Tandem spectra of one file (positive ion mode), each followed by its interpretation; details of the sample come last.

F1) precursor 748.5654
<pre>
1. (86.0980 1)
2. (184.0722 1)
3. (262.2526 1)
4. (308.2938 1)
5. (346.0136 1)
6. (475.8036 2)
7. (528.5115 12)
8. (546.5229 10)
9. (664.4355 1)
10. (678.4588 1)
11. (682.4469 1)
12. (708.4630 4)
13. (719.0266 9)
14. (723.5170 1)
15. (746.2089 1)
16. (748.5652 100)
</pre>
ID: Ion formula probably C44H79NO6P+. A better scan would help confirm this. Retention time: 358 s.

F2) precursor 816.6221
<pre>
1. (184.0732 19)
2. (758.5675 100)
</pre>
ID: Ion formula probably C44H87N3O8P+. This ion alone may not settle the call. Estimated probability 0.54. Retention time: 374 s.
Fragment ions: 758.5675 = C42H81NO8P+ loss of C2H6N2; 184.0732 = C5H15NO4P+

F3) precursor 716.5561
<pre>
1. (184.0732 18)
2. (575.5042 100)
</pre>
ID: Probably PC O-32:2, C40H78NO7P, as [M+H]+. A better scan would help confirm this. Estimated probability 0.72. Retention time: 382 s.
Fragment ions: 575.5042 = C37H67O4+; 184.0732 = C5H15NO4P+

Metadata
Study organism: Homo sapiens/Rattus norvegicus
Sample metadata: method: QTOF positive mode
Data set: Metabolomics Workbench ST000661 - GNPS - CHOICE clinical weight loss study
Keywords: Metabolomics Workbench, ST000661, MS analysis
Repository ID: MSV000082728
